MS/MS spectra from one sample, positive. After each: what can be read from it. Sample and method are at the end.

dict(spectrum_id="F1", parent_mz=257.1129, charge="1+", x=np.array([70.0659, 84.0814, 139.0867, 141.1024, 157.0972, 167.1181, 193.0963, 239.1049, 239.1404, 257.1156]), height=np.array([9, 13, 8, 7, 7, 7, 10, 7, 10, 100]), ion=["C4H8N+", "C5H10N+", "C7H11N2O+", "C7H13N2O+", "C7H13N2O2+", "C9H15N2O+ (loss of C2H2O4)", "", "", "", "C11H17N2O5+ precursor"])
Assignment: Best ion formula, uncertain: C11H17N2O5+. Confidence 0.82. Observed at 24 s.
Chance of each structure for C11H16N2O5 [M+H]+: O=C(O)CCC(=O)N1CCC2OCC(=O)NC2C1 (0.07) | O=C(O)CC(O)CN1CC(=O)N2CCCC2C1=O (0.06) | not listed (0.87)

dict(spectrum_id="F2", parent_mz=287.1600, charge="1+", x=np.array([70.0659, 84.0814, 86.0971, 142.0865, 144.1021, 170.0812, 211.1075, 269.1141, 269.1501, 287.1613]), height=np.array([22, 31, 12, 26, 40, 10, 19, 24, 10, 100]), ion=["C4H8N+", "C5H10N+", "C5H12N+", "C7H12NO2+", "C7H14NO2+", "C8H12NO3+", "", "", "C13H21N2O4+ (loss of H2O)", "C13H23N2O5+ precursor"])
Assignment: C13H23N2O5+; most likely C13H22N2O5 as [M+H]+. No structure assigned. Confidence 0.77. Observed at 28 s.

dict(spectrum_id="F3", parent_mz=265.1551, charge="1+", x=np.array([55.0551, 83.0498, 84.0815, 101.0602, 122.0716, 135.0918, 147.0918, 165.1024, 235.1443, 265.1549]), height=np.array([11, 5, 6, 21, 4, 8, 4, 32, 13, 100]), ion=["C4H7+", "C5H7O+", "C5H10N+", "C5H9O2+", "", "C8H11N2+", "C9H11N2+", "C9H13N2O+", "C13H19N2O2+ (loss of CH2O)", "C14H21N2O3+ precursor"])
Assignment: Best ion formula, uncertain: C14H21N2O3+. This spectrum alone may not be enough to confirm it. Confidence 0.76. Observed at 24 s.

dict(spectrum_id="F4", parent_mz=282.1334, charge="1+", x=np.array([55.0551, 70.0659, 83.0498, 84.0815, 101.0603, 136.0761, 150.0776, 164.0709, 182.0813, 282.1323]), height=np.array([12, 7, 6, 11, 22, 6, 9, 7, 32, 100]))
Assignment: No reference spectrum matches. No formula scored well. Neutral losses: C6H10O4 to 136.0761. Small ions: 150.0776 C6H8N5+, 136.0761 C8H10NO+, 101.0603 C5H9O2+, 84.0815 C5H10N+, 83.0498 C5H7O+, 70.0659 C4H8N+. Observed at 25 s.

dict(spectrum_id="F5", parent_mz=209.1288, charge="1+", x=np.array([55.0551, 59.0500, 83.0498, 84.0815, 87.0447, 101.0602, 109.0765, 110.0604, 123.0919, 209.1286]), height=np.array([31, 6, 17, 5, 4, 69, 77, 5, 4, 100]), ion=["C4H7+", "C3H7O+", "C5H7O+", "C5H10N+", "C4H7O2+", "C5H9O2+", "C6H9N2+", "C6H8NO+ (loss of C5H9NO)", "C7H11N2+ (loss of C4H6O2)", "C11H17N2O2+ precursor"])
Assignment: Best ion formula, uncertain: C11H17N2O2+. Confidence 0.82. Observed at 22 s.

dict(spectrum_id="F6", parent_mz=206.0927, charge="1+", x=np.array([85.0654, 95.0609, 108.0449, 112.0510, 122.0604, 160.0789, 162.1028, 164.0821, 178.0982, 206.0919]), height=np.array([6, 10, 6, 100, 23, 16, 11, 34, 5, 55]), ion=["C5H9O+", "C5H7N2+", "C6H6NO+ (loss of C4H6N2O)", "C4H6N3O+ (loss of C6H6O)", "C7H8NO+ (loss of C3H4N2O)", "", "C9H12N3+ (loss of CO2)", "C8H10N3O+ (loss of C2H2O)", "C9H12N3O+ (loss of CO)", "C10H12N3O2+ precursor"])
Assignment: Best ion formula, uncertain: C10H12N3O2+. Confidence 0.81. Observed at 27 s.

dict(spectrum_id="F7", parent_mz=176.1284, charge="1+", x=np.array([55.0550, 58.0659, 70.0658, 76.0763, 83.0497, 101.0602, 112.1124, 140.1070, 158.1176, 176.1282]), height=np.array([13, 18, 6, 17, 9, 41, 24, 63, 21, 100]), ion=["C4H7+", "C3H8N+", "C4H8N+", "C3H10NO+", "C5H7O+ (loss of C3H11NO2)", "C5H9O2+ (loss of C3H9NO)", "C7H14N+ (loss of CH2O2 + H2O)", "C8H14NO+ (loss of 2 H2O)", "C8H16NO2+ (loss of H2O)", "C8H18NO3+ precursor"])
Assignment: [M+H]+ of C8H17NO3; best candidate, uncertain: 5-(2-hydroxypropylamino)pentanoic acid, CC(O)CNCCCCC(=O)O. Confidence 0.65. Observed at 21 s.
Chance of each structure for C8H17NO3 [M+H]+: 5-(2-hydroxypropylamino)pentanoic acid, CC(O)CNCCCCC(=O)O (0.65) | not listed (0.35)

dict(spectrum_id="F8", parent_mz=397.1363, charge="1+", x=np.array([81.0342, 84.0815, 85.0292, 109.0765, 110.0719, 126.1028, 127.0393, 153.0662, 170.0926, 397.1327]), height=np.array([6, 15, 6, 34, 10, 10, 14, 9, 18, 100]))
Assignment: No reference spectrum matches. Formula candidates: C16H21N4O8+ (85% of fragment height). Small ions: 170.0926 C7H12N3O2+, 153.0662 C7H9N2O2+, 127.0393 C6H7O3+, 126.1028 C6H12N3+, 110.0719 C5H8N3+, 109.0765 C6H9N2+, 85.0292 C4H5O2+, 84.0815 C5H10N+, 81.0342 C5H5O+. Observed at 23 s.

dict(spectrum_id="F9", parent_mz=223.1444, charge="1+", x=np.array([55.0551, 59.0500, 70.0659, 83.0498, 84.0814, 101.0602, 123.0920, 205.0977, 223.1442]), height=np.array([35, 5, 4, 19, 5, 65, 82, 5, 100]), ion=["C4H7+", "C3H7O+", "C4H8N+", "C5H7O+", "C5H10N+", "C5H9O2+", "C7H11N2+", "", "C12H19N2O2+ precursor"])
Assignment: Best ion formula, uncertain: C12H19N2O2+. Confidence 0.84. Observed at 24 s.

dict(spectrum_id="F10", parent_mz=311.1591, charge="1+", x=np.array([70.0659, 84.0451, 84.0815, 101.0603, 136.0759, 182.0809, 211.1084, 247.1080, 293.1458, 311.1614]), height=np.array([15, 12, 26, 15, 24, 10, 11, 9, 9, 100]), ion=["C4H8N+", "C4H6NO+", "C5H10N+", "C5H9O2+", "C8H10NO+", "C9H12NO3+", "C10H15N2O3+", "C13H15N2O3+ (loss of C2H8O2)", "", "C15H23N2O5+ precursor"])
Assignment: C15H23N2O5+; most likely C15H22N2O5 as [M+H]+. No structure assigned. Confidence 0.71. Observed at 28 s.

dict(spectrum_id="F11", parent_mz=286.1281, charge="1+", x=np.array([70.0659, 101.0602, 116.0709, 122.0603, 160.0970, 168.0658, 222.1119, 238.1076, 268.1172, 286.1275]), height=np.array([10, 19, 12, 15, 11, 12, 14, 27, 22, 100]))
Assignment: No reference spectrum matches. No formula scored well. Neutral losses: H2O to 268.1172, CH2O2 + H2O to 222.1119. Small ions: 168.0658 C8H10NO3+, 160.0970 C7H14NO3+, 122.0603 C7H8NO+, 116.0709 C5H10NO2+, 101.0602 C5H9O2+, 70.0659 C4H8N+. Observed at 21 s.

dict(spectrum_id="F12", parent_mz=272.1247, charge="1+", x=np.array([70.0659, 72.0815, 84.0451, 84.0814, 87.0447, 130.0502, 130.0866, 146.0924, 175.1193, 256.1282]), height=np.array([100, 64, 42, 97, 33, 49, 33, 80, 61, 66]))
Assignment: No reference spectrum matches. No formula scored well. Small ions: 146.0924 C5H12N3O2+, 130.0866 C6H12NO2+, 130.0502 C5H8NO3+, 87.0447 C4H7O2+, 84.0814 C5H10N+, 84.0451 C4H6NO+, 72.0815 C4H10N+, 70.0659 C4H8N+. Observed at 26 s.

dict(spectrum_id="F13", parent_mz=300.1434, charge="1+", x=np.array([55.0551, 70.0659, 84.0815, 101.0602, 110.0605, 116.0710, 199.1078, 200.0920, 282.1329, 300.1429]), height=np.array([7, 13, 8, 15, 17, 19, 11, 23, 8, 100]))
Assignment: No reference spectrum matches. Formula candidates: C14H22NO6+ (62% of fragment height). If right, neutral C14H21NO6, [M+H]+. If C14H22NO6+: peaks explained: 200.0920 C9H14NO4+, 116.0710 C5H10NO2+, 110.0605 C6H8NO+, 101.0602 C5H9O2+, 84.0815 C5H10N+, 70.0659 C4H8N+, 55.0551 C4H7+. Neutral losses: H2O to 282.1329. Observed at 23 s.

dict(spectrum_id="F14", parent_mz=252.1094, charge="1+", x=np.array([55.0551, 83.0499, 84.0814, 86.0972, 101.0602, 117.0550, 134.0603, 136.0620, 152.0708]), height=np.array([8, 4, 11, 4, 11, 9, 5, 100, 23]), ion=["C4H7+", "C5H7O+", "C5H10N+", "", "C5H9O2+", "C5H9O3+", "C8H8NO+", "C5H6N5+", "C8H10NO2+"])
Assignment: [M+H]+ of C10H13N5O3; best candidate, uncertain: Deoxyadenosine, Nc1ncnc2c1ncn2C1CC(O)C(CO)O1. Confidence 0.51. Observed at 25 s.
Chance of each structure for C10H13N5O3 [M+H]+: Deoxyadenosine, Nc1ncnc2c1ncn2C1CC(O)C(CO)O1 (0.51) | 5'-deoxyadenosine, CC1OC(n2cnc3c(N)ncnc32)C(O)C1O (0.05) | not listed (0.44)

dict(spectrum_id="F15", parent_mz=379.2083, charge="1+", x=np.array([84.0814, 99.0447, 100.0762, 101.0603, 117.0550, 118.0867, 216.1234, 234.1339, 244.1181, 379.2086]), height=np.array([12, 13, 32, 14, 21, 70, 25, 57, 19, 100]), ion=["C5H10N+", "C5H7O2+", "C5H10NO+", "C5H9O2+", "C5H9O3+", "C5H12NO2+", "C10H18NO4+", "C10H20NO5+", "C11H18NO5+", "C16H31N2O8+ precursor"])
Assignment: C16H31N2O8+; most likely C16H30N2O8 as [M+H]+. No structure assigned. Confidence 0.85. Observed at 29 s.

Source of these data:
Species: Homo sapiens
Acquired on: Q Exactive
Sample: material: feces; clinical group: rheumatoid arthritis; method: C18 reverse phase, ESI positive, Q Exactive; extract: methanol-water (1:1); time: visit T1; treatment: anti-inflammatory diet
Study: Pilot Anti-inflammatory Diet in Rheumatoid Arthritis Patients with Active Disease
Tags: rheumatoid arthritis, diet
Repository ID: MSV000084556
